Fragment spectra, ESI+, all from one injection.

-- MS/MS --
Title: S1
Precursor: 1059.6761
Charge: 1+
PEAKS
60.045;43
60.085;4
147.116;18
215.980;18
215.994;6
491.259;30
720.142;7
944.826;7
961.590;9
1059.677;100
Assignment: By mass alone: 147.116 C11H15+, 60.045 C2H6NO+. No formula scored well. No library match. Eluted at 6.9 min.

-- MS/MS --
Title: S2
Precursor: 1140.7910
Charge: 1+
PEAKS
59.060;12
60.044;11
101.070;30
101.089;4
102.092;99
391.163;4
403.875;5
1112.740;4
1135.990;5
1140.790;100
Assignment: By mass alone: 102.092 C5H12NO+, 101.070 C4H9N2O+, 60.044 C2H6NO+, 59.060 C2H7N2+. No formula scored well. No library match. Eluted at 6.9 min.

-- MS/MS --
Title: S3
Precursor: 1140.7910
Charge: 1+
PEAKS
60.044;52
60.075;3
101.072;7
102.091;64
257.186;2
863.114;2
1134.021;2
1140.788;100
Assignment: By mass alone: 101.072 C4H9N2O+, 60.044 C2H6NO+. No formula scored well. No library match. Eluted at 7.1 min.

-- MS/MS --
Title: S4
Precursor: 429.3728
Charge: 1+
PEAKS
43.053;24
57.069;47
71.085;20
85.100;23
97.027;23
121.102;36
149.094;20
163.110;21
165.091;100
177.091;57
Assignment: Likely formula C29H48O2 ([M+H]+, ion C29H49O2+). Class: Prenol lipids. Confidence 0.70. Eluted at 7.1 min.
Peak formulas, by exact mass: m/z 57.069 C4H9+ | m/z 71.085 C5H11+ | m/z 85.100 C6H13+ | m/z 97.027 C5H5O2+ | m/z 163.110 C11H15O+ | m/z 165.091 C10H13O2+ | m/z 177.091 C11H13O2+
Possible structures for C29H48O2 [M+H]+ (probability): 0.43 Cc1c(C)c2c(c(C)c1O)C=CC(C)(CCCC(C)CCCC(C)CCCC(C)C)O2 | 0.57 other

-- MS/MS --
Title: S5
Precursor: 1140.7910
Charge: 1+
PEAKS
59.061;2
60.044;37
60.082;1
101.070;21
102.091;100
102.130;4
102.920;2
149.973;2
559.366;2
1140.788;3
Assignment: By mass alone: 101.070 C4H9N2O+, 60.044 C2H6NO+. No formula scored well. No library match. Eluted at 7.1 min.

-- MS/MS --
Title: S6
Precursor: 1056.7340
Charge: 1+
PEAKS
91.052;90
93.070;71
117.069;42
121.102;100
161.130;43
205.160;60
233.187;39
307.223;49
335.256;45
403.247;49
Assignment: By mass alone: 93.070 C7H9+. No formula scored well. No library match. Eluted at 7.2 min.

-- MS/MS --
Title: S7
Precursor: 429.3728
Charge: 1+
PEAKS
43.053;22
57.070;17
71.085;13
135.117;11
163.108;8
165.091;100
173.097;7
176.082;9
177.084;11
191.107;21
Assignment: Likely formula C29H48O2 ([M+H]+, ion C29H49O2+). Class: Prenol lipids. Confidence 0.84. Eluted at 6.9 min.
Peak formulas, by exact mass: m/z 43.053 C3H7+ | m/z 57.070 C4H9+ | m/z 71.085 C5H11+ | m/z 135.117 C10H15+ | m/z 165.091 C10H13O2+ | m/z 173.097 C12H13O+ | m/z 191.107 C12H15O2+
Possible structures for C29H48O2 [M+H]+ (probability): 0.30 Cc1c(C)c2c(c(C)c1O)CCC(C)(CCCC(C)C=CCC(C)CCCC(C)C)O2 | 0.70 other

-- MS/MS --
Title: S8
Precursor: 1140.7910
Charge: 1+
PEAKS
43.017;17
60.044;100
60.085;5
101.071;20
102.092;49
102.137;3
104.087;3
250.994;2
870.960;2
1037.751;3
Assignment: By mass alone: 102.092 C5H12NO+, 101.071 C4H9N2O+, 60.044 C2H6NO+, 43.017 C2H3O+. No formula scored well. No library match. Eluted at 7.1 min.

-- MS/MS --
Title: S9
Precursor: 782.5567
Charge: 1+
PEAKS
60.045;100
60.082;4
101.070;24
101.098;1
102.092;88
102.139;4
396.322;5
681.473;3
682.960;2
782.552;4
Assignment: By mass alone: 102.092 C5H12NO+, 101.070 C4H9N2O+, 60.045 C2H6NO+. No formula scored well. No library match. Eluted at 7.1 min.

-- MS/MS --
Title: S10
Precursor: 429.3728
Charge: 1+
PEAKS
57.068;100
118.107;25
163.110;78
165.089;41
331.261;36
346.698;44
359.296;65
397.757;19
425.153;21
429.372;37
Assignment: Best ion formula, uncertain: C29H49O2+. This scan alone may not settle the call. Eluted at 7.0 min.

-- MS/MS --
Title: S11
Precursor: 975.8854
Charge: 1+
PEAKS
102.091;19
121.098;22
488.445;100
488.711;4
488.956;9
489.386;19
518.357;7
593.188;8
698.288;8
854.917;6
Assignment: Best ion formula, uncertain: C64H115N2O4+. This scan alone may not settle the call. Confidence 0.83. Eluted at 7.4 min.
Peak formulas, by exact mass: m/z 102.091 C5H12NO+ | m/z 488.445 C32H58NO2+

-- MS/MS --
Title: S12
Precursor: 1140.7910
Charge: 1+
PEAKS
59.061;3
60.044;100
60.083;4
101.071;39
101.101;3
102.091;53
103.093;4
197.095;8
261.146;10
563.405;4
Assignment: By mass alone: 101.071 C4H9N2O+, 60.044 C2H6NO+. No formula scored well. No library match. Eluted at 6.9 min.

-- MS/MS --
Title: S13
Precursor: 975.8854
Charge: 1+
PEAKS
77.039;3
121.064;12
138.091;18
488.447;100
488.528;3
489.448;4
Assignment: Best ion formula, uncertain: C64H115N2O4+. Confidence 0.84. Eluted at 7.2 min.
Peak formulas, by exact mass: m/z 121.064 C8H9O+ | m/z 138.091 C8H12NO+ | m/z 488.447 C32H58NO2+

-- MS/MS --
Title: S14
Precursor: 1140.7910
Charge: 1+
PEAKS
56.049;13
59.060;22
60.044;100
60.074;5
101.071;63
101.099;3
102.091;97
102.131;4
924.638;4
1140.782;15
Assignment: By mass alone: 101.071 C4H9N2O+, 60.044 C2H6NO+, 59.060 C2H7N2+, 56.049 C3H6N+. No formula scored well. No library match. Eluted at 7.3 min.

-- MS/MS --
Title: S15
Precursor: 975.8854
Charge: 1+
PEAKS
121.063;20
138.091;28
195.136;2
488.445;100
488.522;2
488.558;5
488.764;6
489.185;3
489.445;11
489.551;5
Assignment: Best ion formula, uncertain: C64H115N2O4+. Confidence 0.84. Eluted at 7.4 min.
Peak formulas, by exact mass: m/z 121.063 C8H9O+ | m/z 138.091 C8H12NO+ | m/z 488.445 C32H58NO2+ | m/z 489.445 C36H57+

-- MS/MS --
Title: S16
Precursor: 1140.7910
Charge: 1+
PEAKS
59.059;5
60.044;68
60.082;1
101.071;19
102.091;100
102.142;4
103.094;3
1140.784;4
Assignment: By mass alone: 101.071 C4H9N2O+, 60.044 C2H6NO+, 59.059 C2H7N2+. No formula scored well. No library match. Eluted at 7.2 min.

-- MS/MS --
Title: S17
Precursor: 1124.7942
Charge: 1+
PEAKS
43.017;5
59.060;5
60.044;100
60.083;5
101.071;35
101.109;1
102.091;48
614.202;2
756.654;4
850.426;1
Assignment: By mass alone: 101.071 C4H9N2O+, 60.044 C2H6NO+, 43.017 C2H3O+. No formula scored well. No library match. Eluted at 7.3 min.

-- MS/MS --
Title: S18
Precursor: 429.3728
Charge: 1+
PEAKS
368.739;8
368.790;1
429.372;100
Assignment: Best ion formula, uncertain: C29H49O2+. This scan alone may not settle the call. Eluted at 7.0 min.

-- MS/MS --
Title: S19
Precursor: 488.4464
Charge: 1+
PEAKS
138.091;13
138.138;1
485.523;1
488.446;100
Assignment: Tentatively N-Tetracosanoyltyramine, CCCCCCCCCCCCCCCCCCCCCCCC(=O)NCCc1ccc(O)cc1 or a related isomer (C32H57NO2, [M+H]+). Class: Phenols. Confidence 0.51. Eluted at 7.2 min.
Peak formulas, by exact mass: m/z 138.091 C8H12NO+ | m/z 488.446 C32H58NO2+ (precursor)
Possible structures for C32H57NO2 [M+H]+ (probability): 0.51 N-Tetracosanoyltyramine, CCCCCCCCCCCCCCCCCCCCCCCC(=O)NCCc1ccc(O)cc1 | 0.49 other

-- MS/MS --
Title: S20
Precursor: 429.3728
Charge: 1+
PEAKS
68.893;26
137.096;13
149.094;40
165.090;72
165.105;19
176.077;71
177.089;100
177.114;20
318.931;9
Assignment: Best ion formula, uncertain: C29H49O2+. Much of the strong signal is not assigned to this ion. Eluted at 7.0 min.

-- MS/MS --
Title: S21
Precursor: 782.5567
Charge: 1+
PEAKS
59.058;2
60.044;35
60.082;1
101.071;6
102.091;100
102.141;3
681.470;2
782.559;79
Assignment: By mass alone: 101.071 C4H9N2O+, 60.044 C2H6NO+. No formula scored well. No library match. Eluted at 7.1 min.

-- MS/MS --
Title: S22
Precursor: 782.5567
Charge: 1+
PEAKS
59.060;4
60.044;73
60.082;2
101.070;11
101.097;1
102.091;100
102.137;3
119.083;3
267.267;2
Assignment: By mass alone: 101.070 C4H9N2O+, 60.044 C2H6NO+. No formula scored well. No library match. Eluted at 7.1 min.

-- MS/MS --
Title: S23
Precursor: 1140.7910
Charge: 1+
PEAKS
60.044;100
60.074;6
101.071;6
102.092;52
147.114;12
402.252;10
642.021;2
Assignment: By mass alone: 102.092 C5H12NO+, 101.071 C4H9N2O+, 60.044 C2H6NO+. No formula scored well. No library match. Eluted at 7.3 min.

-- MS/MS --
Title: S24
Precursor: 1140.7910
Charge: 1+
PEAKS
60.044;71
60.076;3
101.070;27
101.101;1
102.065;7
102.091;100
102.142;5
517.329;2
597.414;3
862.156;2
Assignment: By mass alone: 101.070 C4H9N2O+, 60.044 C2H6NO+. No formula scored well. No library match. Eluted at 7.1 min.

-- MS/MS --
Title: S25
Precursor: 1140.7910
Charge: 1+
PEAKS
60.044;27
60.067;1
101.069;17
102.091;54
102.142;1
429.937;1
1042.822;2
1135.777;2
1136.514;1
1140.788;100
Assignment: By mass alone: 101.069 C4H9N2O+, 60.044 C2H6NO+. No formula scored well. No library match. Eluted at 7.1 min.

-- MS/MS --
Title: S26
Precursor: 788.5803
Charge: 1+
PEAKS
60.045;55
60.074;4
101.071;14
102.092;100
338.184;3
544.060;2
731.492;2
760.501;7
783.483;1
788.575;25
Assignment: By mass alone: 102.092 C5H12NO+, 101.071 C4H9N2O+, 60.045 C2H6NO+. No formula scored well. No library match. Eluted at 7.4 min.

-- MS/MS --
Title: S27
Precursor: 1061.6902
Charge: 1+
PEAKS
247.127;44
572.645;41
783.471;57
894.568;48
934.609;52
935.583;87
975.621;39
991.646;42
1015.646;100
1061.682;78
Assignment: Precursor loses C2H6O to 1015.646. No formula scored well. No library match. Eluted at 7.2 min.

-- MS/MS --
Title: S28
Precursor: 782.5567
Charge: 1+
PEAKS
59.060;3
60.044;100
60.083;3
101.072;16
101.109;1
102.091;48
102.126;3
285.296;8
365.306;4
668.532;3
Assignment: By mass alone: 101.072 C4H9N2O+, 60.044 C2H6NO+. No formula scored well. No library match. Eluted at 7.0 min.

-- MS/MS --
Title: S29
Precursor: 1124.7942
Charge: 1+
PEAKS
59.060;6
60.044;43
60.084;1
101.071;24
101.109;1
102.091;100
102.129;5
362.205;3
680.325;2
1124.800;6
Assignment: By mass alone: 101.071 C4H9N2O+, 60.044 C2H6NO+, 59.060 C2H7N2+. No formula scored well. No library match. Eluted at 7.3 min.

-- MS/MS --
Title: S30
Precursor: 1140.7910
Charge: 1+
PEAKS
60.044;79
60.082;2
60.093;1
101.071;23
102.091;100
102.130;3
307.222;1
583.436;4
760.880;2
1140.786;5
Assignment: By mass alone: 101.071 C4H9N2O+, 60.044 C2H6NO+. No formula scored well. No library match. Eluted at 7.2 min.

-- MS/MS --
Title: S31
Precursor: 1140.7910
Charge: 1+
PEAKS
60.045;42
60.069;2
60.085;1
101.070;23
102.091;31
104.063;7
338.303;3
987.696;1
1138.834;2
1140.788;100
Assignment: By mass alone: 101.070 C4H9N2O+, 60.045 C2H6NO+. No formula scored well. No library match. Eluted at 7.3 min.

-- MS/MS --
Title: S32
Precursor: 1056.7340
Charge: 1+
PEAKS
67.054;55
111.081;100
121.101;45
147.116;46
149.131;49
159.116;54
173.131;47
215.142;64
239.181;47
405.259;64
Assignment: Tentatively the lipid Hex2Cer 49:9;O2 (C61H101NO13, [M+H]+). Confidence 0.58. Eluted at 7.2 min.
Peak formulas, by exact mass: m/z 67.054 C5H7+ | m/z 111.081 C7H11O+ | m/z 121.101 C9H13+ | m/z 147.116 C11H15+ | m/z 149.131 C11H17+ | m/z 159.116 C12H15+ | m/z 173.131 C13H17+ | m/z 215.142 C15H19O+ | m/z 405.259 C31H33+

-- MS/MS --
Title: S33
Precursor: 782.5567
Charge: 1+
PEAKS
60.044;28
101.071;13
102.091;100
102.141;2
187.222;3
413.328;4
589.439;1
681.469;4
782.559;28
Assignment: By mass alone: 101.071 C4H9N2O+, 60.044 C2H6NO+. No formula scored well. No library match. Eluted at 7.0 min.

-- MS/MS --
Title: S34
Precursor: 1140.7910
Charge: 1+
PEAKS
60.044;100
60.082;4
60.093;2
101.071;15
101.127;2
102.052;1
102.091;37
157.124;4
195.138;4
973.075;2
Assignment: By mass alone: 101.071 C4H9N2O+, 60.044 C2H6NO+. No formula scored well. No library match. Eluted at 7.2 min.

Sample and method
Source: Thapsia garganica
Preparation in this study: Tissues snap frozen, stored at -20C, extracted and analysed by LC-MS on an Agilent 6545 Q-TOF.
Project: Thapsia Chemical Defense
Tags: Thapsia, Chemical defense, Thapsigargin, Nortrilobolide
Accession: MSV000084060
